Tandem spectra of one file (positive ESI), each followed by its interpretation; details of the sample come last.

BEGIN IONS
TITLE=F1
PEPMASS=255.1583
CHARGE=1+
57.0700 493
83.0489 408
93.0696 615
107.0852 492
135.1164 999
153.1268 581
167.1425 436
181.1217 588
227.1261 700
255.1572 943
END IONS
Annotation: Neutral losses: C2H4 to 227.1261. Low-mass fragments fit 167.1425 C11H19O+, 153.1268 C10H17O+, 135.1164 C10H15+, 107.0852 C8H11+, 93.0696 C7H9+, 83.0489 C5H7O+, 57.0700 C4H9+. No confident formula. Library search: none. RT = 4.0 min

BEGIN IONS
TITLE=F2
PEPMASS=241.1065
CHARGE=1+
57.0700 317 C4H9+
59.0492 266 C3H7O+
123.0436 224 C7H7O2+
139.0749 179 C8H11O2+
167.0334 189 C8H7O4+
181.1217 310
205.1217 234
209.0801 189 C11H13O4+
223.1321 473
241.1062 999 C12H17O5+ (precursor)
END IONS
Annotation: Best ion formula, uncertain: C12H17O5+. RT = 4.1 min

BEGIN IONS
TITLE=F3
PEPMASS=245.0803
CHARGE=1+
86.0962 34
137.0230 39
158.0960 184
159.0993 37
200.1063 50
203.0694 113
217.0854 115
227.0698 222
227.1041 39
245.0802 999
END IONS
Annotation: Neutral losses: H2O to 227.0698, CO to 217.0854, C2H2O to 203.0694. Low-mass fragments fit 86.0962 C5H12N+. Possible markers: 86.0962 (leucine or isoleucine immonium). No confident formula. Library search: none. RT = 4.0 min

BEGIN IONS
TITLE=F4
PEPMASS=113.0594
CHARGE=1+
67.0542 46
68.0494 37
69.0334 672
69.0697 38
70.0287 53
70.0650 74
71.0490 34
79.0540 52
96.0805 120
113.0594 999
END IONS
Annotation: Low-mass fragments fit 79.0540 C6H7+, 71.0490 C4H7O+, 70.0287 C3H4NO+, 69.0697 C5H9+, 69.0334 C4H5O+, 68.0494 C4H6N+, 67.0542 C5H7+. No confident formula. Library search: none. RT = 4.0 min

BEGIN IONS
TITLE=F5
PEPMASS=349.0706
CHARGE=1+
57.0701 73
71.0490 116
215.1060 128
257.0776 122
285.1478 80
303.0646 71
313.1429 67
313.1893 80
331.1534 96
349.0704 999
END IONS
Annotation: Composition C20H13O6+; not identified further. This scan alone may not settle the call. RT = 4.3 min

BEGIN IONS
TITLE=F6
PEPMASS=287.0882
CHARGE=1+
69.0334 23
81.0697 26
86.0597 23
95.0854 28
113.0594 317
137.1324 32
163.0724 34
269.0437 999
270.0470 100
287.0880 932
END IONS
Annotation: Composition C14H16NaO5+; not identified further. This ion alone may not settle the call. RT = 4.2 min

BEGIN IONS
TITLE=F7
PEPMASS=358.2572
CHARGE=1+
62.0601 52 C2H8NO+
81.0697 57 C6H9+
84.0806 34
101.0231 46 C4H5O3+
102.0911 999 C5H12NO+
103.0944 35
123.1165 183 C9H15+
128.1066 45 C7H14NO+
177.0878 45
358.2577 498 C19H36NO5+ (precursor)
END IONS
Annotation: Best ion formula, uncertain: C19H36NO5+. RT = 3.9 min.
Possible structures for C19H35NO5 [M+H]+ (probability): CCCCOC(=O)CCC(=O)OC1CC(C)(C)N(CCO)C(C)(C)C1 (in silico), p=0.12; none of these, p=0.88

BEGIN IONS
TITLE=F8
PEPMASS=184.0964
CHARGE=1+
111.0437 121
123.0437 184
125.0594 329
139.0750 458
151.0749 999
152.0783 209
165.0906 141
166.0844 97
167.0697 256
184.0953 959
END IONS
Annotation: Composition C9H14NO3+; not identified further. RT = 4.2 min

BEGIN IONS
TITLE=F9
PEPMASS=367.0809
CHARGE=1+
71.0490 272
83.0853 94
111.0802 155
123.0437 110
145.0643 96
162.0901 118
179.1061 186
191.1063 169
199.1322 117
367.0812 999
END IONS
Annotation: Best ion formula, uncertain: C20H15O7+. This ion alone may not settle the call. RT = 4.2 min

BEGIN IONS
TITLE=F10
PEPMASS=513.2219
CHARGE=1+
117.0695 201 C9H9+
118.0648 659 C8H8N+
156.0803 463 C11H10N+
158.0960 686 C11H12N+
188.0700 999 C11H10NO2+
202.0857 759 C12H12NO2+
203.0698 736 C12H11O3+
206.0805 437 C11H12NO3+
407.1586 331 C23H23N2O5+
425.1692 195 C23H25N2O6+
END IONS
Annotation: Best ion formula, uncertain: C27H33N2O8+. RT = 4.1 min

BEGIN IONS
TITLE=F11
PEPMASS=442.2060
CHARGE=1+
111.0802 999 C7H11O+
207.1010 272 C12H15O3+
217.0853 146 C13H13O3+
233.0803 143 C13H13O4+
251.0907 210 C13H15O5+
315.1580 180 C19H23O4+
343.1524 165 C20H23O5+
361.1634 303 C20H25O6+
379.1736 121 C20H27O7+
407.1687 315 C21H27O8+
END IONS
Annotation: Best ion formula, uncertain: C21H32NO9+. RT = 4.1 min

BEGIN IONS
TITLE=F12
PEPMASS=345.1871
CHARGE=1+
163.0722 536
177.0878 999
178.0919 37
207.0983 518
208.1017 26
239.1244 74 C11H20NaO4+
253.1401 36
269.1349 36
283.1503 22
END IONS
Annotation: Best ion formula, uncertain: C15H30NaO7+. This ion alone may not settle the call. RT = 3.8 min

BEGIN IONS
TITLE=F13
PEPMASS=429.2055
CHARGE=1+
170.1171 39
182.1172 40 C10H16NO2+
214.1068 135 C10H16NO4+
305.1331 29
337.1595 42 C12H22N6NaO4+
367.1688 999 C13H24N6NaO5+
368.1716 104
370.1396 21
412.2836 82
429.2080 22 C15H30N6NaO7+ (precursor)
END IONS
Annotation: Best ion formula, uncertain: C15H30N6NaO7+. This ion alone may not settle the call. RT = 4.0 min

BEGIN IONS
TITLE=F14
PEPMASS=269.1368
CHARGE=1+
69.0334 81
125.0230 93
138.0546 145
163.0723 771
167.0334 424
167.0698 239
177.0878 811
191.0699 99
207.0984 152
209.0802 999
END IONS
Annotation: Best ion formula, uncertain: C14H21O5+. This scan alone may not settle the call. Much of the strong signal is not assigned to this ion. RT = 3.9 min

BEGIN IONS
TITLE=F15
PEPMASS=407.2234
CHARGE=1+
117.0695 357 C9H9+
118.0648 807 C8H8N+
156.0804 535 C11H10N+
158.0960 493 C11H12N+
163.0725 267 C6H7N6+
177.0879 560 C7H9N6+
188.0701 999 C11H10NO2+
202.0857 535 C12H12NO2+
203.0699 719
207.0984 552 C8H11N6O+
END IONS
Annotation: C15H31N6O7+; most likely C15H30N6O7 as [M+H]+. No structure assigned. This scan alone may not settle the call. RT = 4.0 min.
Possible structures for C15H30N6O7 [M+H]+ (probability): COCOCN(COC)c1nc(N(CO)COC)nc(N(COC)COC)n1, p=0.31; none of these, p=0.69

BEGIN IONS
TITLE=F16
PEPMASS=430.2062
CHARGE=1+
71.0491 312 C4H7O+
123.1166 408 C9H15+
159.0649 410 C7H11O4+
214.1069 737 C10H16NO4+
216.1228 638 C10H18NO4+
261.1117 600
313.1430 341 C19H21O4+
331.1530 847 C19H23O5+
349.1635 999 C19H25O6+
412.2834 519
END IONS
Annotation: Best ion formula, uncertain: C20H32NO9+. RT = 3.8 min

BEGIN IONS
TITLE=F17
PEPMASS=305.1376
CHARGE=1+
113.0594 857 C6H9O2+
114.0628 90
158.0960 397
169.0642 79 C12H9O+
176.1065 366
187.0749 215 C12H11O2+
189.0541 999 C11H9O3+
204.1013 176
233.0802 114 C13H13O4+
287.1269 121 C17H19O4+
END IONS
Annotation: C17H21O5+; most likely C17H20O5 as [M+H]+. No structure assigned. RT = 3.9 min

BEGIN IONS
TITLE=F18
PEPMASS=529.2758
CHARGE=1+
315.1209 7
385.1971 29 C21H30NaO5+
403.2076 347 C21H32NaO6+
404.2108 39
529.2757 999 C28H42NaO8+ (precursor)
END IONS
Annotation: C28H42NaO8+; most likely C28H42O8 as [M+Na]+. No structure assigned. RT = 4.1 min

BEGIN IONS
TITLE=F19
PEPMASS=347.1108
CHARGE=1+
161.0592 89 C10H9O2+
163.0727 133
167.0334 293 C8H7O4+
177.0879 97
179.0697 999 C10H11O3+
189.1632 75
195.0283 154 C9H7O5+
219.1010 73 C13H15O3+
329.1010 133 C18H17O6+
329.2096 110
END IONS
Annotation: Best ion formula, uncertain: C18H19O7+. RT = 3.9 min

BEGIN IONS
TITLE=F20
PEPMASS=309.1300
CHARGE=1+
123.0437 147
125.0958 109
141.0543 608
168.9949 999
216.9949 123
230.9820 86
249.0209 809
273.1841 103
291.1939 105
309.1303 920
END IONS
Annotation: Composition C14H22NaO6+; not identified further. This ion alone may not settle the call. RT = 3.9 min

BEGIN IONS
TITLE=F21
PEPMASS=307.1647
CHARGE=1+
72.0807 445 C4H10N+
114.0911 863 C6H12NO+
120.0805 999 C8H10N+
142.0860 254 C7H12NO2+
159.0649 66 C7H11O4+
166.0859 970 C9H12NO2+
167.0897 40
219.1009 52 C13H15O3+
247.0954 40 C14H15O4+
289.1064 47
END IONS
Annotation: [M+H]+ of C16H22N2O4; a weak lead is Acetyl-valyl-phenylalanine, CC(=O)NC(C(=O)NC(Cc1ccccc1)C(=O)O)C(C)C or something close to it. Class: Carboxylic acids and derivatives. RT = 3.8 min.
Possible structures for C16H22N2O4 [M+H]+ (probability): Acetyl-valyl-phenylalanine, CC(=O)NC(C(=O)NC(Cc1ccccc1)C(=O)O)C(C)C, p=0.54; none of these, p=0.46

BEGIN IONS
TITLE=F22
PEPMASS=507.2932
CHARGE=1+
69.0698 742 C5H9+
71.0490 376 C4H7O+
81.0697 216 C6H9+
111.0802 210 C7H11O+
127.0750 999 C7H11O2+
217.1218 187 C14H17O2+
219.1373 227 C14H19O2+
277.1425 263 C16H21O4+
345.2050 213 C21H29O4+
363.2158 549 C21H31O5+
END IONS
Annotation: Best ion formula, uncertain: C28H43O8+. RT = 4.2 min

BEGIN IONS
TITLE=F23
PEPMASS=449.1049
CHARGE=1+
146.0334 328 C7H7NaO2+•
195.0648 102 C10H11O4+
203.0675 240 C10H12NaO3+
204.0752 999 C10H13NaO3+•
209.0801 97 C11H13O4+
268.0195 149 C10H13NaO3S2+•
269.0268 239 C10H14NaO3S2+
392.0652 239
417.1505 197
449.1054 835 C20H26NaO6S2+ (precursor)
END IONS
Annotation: Best ion formula, uncertain: C20H26NaO6S2+. RT = 4.1 min

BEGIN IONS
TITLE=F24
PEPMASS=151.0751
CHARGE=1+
67.0178 285 C4H3O+
81.0697 315 C6H9+
91.0540 365 C7H7+
93.0696 221 C7H9+
105.0696 331 C8H9+
107.0852 340 C8H11+
110.0598 560
123.0801 331 C8H11O+
133.1008 297
151.0748 999 C9H11O2+ (precursor)
END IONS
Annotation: Composition C9H11O2+; not identified further. RT = 3.9 min

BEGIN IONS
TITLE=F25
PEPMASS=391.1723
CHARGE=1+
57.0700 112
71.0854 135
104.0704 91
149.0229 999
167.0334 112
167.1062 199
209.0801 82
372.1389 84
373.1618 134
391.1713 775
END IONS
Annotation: Neutral losses: H2O to 373.1618. Low-mass fragments fit 104.0704 C4H10NO2+, 71.0854 C5H11+, 57.0700 C4H9+. No confident formula. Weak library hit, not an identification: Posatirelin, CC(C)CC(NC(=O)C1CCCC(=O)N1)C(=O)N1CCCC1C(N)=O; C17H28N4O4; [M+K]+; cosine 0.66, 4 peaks. RT = 3.9 min

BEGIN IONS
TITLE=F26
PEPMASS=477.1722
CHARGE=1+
189.0518 406 C9H10NaO3+
191.0311 337 C8H8NaO4+
220.0700 753 C10H13NaO4+•
248.0650 338 C11H13NaO5+•
249.0725 235 C11H14NaO5+
280.0909 164 C12H17NaO6+•
417.1507 673 C20H26NaO8+
445.1451 392 C21H26NaO9+
459.1610 282 C22H28NaO9+
477.1711 999 C22H30NaO10+ (precursor)
END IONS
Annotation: Best ion formula, uncertain: C22H30NaO10+. RT = 4.2 min

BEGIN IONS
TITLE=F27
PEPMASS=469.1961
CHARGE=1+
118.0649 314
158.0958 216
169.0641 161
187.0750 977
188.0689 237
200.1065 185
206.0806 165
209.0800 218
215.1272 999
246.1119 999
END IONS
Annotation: Low-mass fragments fit 158.0958 C11H12N+, 118.0649 C8H8N+. Ranked ion formulas (unconfirmed): C25H29N2O7+ 0.23. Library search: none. RT = 4.2 min

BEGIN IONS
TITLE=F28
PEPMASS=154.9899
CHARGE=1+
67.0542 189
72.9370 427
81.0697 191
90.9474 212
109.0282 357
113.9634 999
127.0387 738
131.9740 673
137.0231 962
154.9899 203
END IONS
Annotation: Probably not a sample metabolite as such: iron adduct ion, FeC4H7N2O+. RT = 3.8 min

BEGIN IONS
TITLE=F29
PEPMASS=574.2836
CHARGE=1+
81.0697 174 C6H9+
84.0806 163 C5H10N+
99.0438 178 C5H7O2+
102.0911 123 C5H12NO+
115.0387 147 C5H7O3+
123.1165 429 C9H15+
159.0647 999 C7H11O4+
216.1225 941 C10H18NO4+
360.1641 574 C16H26NO8+
574.2839 313 C27H44NO12+ (precursor)
END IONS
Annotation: Best ion formula, uncertain: C27H44NO12+. RT = 4.0 min

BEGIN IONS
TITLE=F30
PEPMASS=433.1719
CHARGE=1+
209.0568 30
226.0833 42 C12H13NNaO2+
227.0672 32
230.0781 999 C11H13NNaO3+
231.0814 72
372.1557 172 C22H23NNaO3+
373.1595 24
388.1506 349 C22H23NNaO4+
389.1536 57
433.1719 846 C23H26N2NaO5+ (precursor)
END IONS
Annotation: C23H26N2NaO5+; most likely C23H26N2O5 as [M+Na]+. No structure assigned. Class: Carboxylic acids and derivatives. RT = 3.9 min.
Possible structures for C23H26N2O5 [M+Na]+ (probability): Quinaprilat, CC(NC(CCc1ccccc1)C(=O)O)C(=O)N1Cc2ccccc2CC1C(=O)O, p=0.14; none of these, p=0.86

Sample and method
Organism: Alternaria
MS platform: Q Exactive
Preparation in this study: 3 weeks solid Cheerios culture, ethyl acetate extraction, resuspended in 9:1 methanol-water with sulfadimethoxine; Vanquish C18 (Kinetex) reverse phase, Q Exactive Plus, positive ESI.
Extract: ethyl acetate
Time: 3 weeks
Method: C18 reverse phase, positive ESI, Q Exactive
Material: fungal culture extract
Project: Chemical and Genetic Fungal Diversity
